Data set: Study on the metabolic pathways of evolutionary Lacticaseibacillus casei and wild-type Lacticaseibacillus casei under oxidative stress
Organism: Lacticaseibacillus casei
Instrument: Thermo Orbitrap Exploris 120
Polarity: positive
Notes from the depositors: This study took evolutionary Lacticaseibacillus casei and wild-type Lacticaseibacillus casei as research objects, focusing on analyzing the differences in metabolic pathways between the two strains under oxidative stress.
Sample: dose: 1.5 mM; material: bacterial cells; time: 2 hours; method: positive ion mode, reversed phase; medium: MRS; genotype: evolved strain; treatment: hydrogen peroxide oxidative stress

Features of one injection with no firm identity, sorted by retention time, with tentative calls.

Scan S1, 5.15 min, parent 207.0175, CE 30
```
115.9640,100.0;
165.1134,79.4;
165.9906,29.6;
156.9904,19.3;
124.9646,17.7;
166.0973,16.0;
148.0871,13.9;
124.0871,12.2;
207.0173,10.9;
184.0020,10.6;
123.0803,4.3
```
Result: Unassigned.

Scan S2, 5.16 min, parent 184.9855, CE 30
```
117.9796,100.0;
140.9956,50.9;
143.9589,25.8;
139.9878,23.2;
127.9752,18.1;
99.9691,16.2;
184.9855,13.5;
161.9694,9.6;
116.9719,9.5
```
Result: Likely inorganic or metal-containing ion. (p = 0.80)

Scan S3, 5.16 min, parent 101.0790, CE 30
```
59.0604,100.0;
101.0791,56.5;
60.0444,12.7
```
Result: Unknown. The spectrum may be mixed.

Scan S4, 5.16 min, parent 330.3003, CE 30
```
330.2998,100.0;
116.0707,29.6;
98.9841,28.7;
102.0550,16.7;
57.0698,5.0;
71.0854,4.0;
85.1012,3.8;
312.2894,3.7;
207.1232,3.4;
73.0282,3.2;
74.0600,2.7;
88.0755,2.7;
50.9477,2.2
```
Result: Tentatively CCCCCCCCCCCCCCCNC(C(=O)O)C(C)O or a related isomer (C19H39NO3, [M+H]+). (p = 0.65).
Peaks: 330.2998 C19H40NO3+ precursor; 312.2894 C19H38NO2+; 116.0707 C5H10NO2+; 102.0550 C4H8NO2+; 88.0755 C4H10NO+; 85.1012 C6H13+; 74.0600 C3H8NO+; 73.0282 C3H5O2+; 71.0854 C5H11+; 57.0698 C4H9+
Candidates for C19H39NO3 [M+H]+, with the chance of each: CCCCCCCCCCCCCCCNC(C(=O)O)C(C)O: 65%; other: 35%

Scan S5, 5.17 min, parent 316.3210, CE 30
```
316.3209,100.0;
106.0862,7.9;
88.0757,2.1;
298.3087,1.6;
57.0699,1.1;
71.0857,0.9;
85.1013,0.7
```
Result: Tentatively 2-[2-hydroxyethyl(pentadecyl)amino]ethanol, CCCCCCCCCCCCCCCN(CCO)CCO or a related isomer (C19H41NO2, [M+H]+). (p = 0.54).
Peaks: 316.3209 C19H42NO2+ precursor; 106.0862 C4H12NO2+; 88.0757 C4H10NO+; 85.1013 C6H13+; 71.0857 C5H11+; 57.0699 C4H9+
Candidates, with the chance of each: 2-[2-hydroxyethyl(pentadecyl)amino]ethanol, CCCCCCCCCCCCCCCN(CCO)CCO as [M+H]+: 54%; FA 19:0, CCCCCCCCCCCCCCCCCCC(=O)O as [M+NH4]+: 4%; other: 42%

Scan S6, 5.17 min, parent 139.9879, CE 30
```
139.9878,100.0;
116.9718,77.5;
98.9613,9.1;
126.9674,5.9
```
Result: Likely inorganic or metal-containing ion. (p = 0.80)

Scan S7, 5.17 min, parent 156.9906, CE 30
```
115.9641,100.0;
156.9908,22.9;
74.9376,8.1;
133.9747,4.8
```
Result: Likely inorganic or metal-containing ion. (p = 0.80)

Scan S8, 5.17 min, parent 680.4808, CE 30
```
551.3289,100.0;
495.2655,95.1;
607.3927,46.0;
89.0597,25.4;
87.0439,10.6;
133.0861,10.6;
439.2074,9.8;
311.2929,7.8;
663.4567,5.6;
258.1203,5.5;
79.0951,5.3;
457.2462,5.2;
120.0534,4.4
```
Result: [M+NH4]+ of C42H63O4P; best candidate, uncertain: Tris(2,4-di-tert-butylphenyl)phosphate, CC(C)(C)c1ccc(OP(=O)(Oc2ccc(C(C)(C)C)cc2C(C)(C)C)Oc2ccc(C(C)(C)C)cc2C(C)(C)C)c(C(C)(C)C)c1. Class: Organic phosphoric acids and derivatives. (p = 0.62).
Peaks: 551.3289 C34H48O4P+; 495.2655 C30H40O4P+
Candidates for C42H63O4P [M+NH4]+, with the chance of each: Tris(2,4-di-tert-butylphenyl)phosphate, CC(C)(C)c1ccc(OP(=O)(Oc2ccc(C(C)(C)C)cc2C(C)(C)C)Oc2ccc(C(C)(C)C)cc2C(C)(C)C)c(C(C)(C)C)c1: 62%; other: 38%

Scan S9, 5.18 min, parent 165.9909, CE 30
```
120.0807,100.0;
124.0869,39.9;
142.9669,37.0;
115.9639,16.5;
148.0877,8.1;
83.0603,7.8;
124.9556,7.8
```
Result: Not annotated.

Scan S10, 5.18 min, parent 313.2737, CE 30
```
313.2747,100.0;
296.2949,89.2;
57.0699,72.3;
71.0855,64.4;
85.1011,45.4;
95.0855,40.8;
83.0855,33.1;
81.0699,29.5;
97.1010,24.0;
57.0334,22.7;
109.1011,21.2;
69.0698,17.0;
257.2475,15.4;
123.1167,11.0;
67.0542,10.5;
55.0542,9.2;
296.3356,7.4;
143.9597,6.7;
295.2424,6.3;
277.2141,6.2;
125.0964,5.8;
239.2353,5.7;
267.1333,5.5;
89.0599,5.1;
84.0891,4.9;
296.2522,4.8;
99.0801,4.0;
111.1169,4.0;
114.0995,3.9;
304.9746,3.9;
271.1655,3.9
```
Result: Ion formula C19H37O3+; adduct and structure open. Class: Glycerolipids. (p = 1.00).
Peaks: 313.2747 C19H37O3+ precursor; 257.2475 C16H33O2+; 125.0964 C8H13O+; 123.1167 C9H15+; 111.1169 C8H15+; 109.1011 C8H13+; 99.0801 C6H11O+; 97.1010 C7H13+; 95.0855 C7H11+; 85.1011 C6H13+; 83.0855 C6H11+; 81.0699 C6H9+; 71.0855 C5H11+; 69.0698 C5H9+; 67.0542 C5H7+; 57.0699 C4H9+; 57.0334 C3H5O+; 55.0542 C4H7+

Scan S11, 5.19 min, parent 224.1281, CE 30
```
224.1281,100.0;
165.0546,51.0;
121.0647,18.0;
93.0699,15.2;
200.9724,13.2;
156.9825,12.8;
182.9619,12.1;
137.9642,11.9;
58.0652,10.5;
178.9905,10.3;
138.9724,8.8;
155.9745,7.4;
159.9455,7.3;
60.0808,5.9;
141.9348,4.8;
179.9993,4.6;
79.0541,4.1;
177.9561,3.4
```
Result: Ion formula C12H18NO3+; adduct and structure open. This scan alone may not settle the call. (p = 0.98).
Peaks: 224.1281 C12H18NO3+ precursor; 165.0546 C9H9O3+; 121.0647 C8H9O+; 93.0699 C7H9+; 79.0541 C6H7+; 60.0808 C3H10N+; 58.0652 C3H8N+

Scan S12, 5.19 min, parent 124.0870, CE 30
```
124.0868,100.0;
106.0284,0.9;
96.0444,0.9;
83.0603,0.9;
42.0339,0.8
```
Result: Ion formula C6H10N3+; adduct and structure open.

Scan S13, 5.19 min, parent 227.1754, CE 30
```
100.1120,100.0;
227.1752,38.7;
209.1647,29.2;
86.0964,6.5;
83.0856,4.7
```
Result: [M+H]+ of C12H22N2O2; best candidate, uncertain: 1,8-diazacyclotetradecane-2,7-dione, O=C1CCCCC(=O)NCCCCCCN1. (p = 0.51).
Peaks: 227.1752 C12H23N2O2+ precursor; 209.1647 C12H21N2O+; 100.1120 C6H14N+; 86.0964 C5H12N+; 83.0856 C6H11+
Candidates for C12H22N2O2 [M+H]+, with the chance of each: 1,8-diazacyclotetradecane-2,7-dione, O=C1CCCCC(=O)NCCCCCCN1: 51%; other: 49%

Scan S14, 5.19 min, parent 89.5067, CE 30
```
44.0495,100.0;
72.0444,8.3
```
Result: Unknown. The spectrum may be mixed.

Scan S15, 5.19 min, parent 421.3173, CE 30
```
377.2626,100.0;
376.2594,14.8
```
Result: Ion formula probably C23H41N4O3+. This scan alone may not settle the call. Some main peaks are unassigned, so the spectrum may be mixed.

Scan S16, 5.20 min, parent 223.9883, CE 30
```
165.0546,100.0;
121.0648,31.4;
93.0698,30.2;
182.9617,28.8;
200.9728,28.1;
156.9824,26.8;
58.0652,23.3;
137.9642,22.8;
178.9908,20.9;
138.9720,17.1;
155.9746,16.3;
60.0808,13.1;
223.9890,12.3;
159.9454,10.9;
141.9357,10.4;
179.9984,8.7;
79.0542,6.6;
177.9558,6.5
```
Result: Reads as iron adduct ion (FeC7H8N2O3+). (p = 0.90) The spectrum may be mixed.
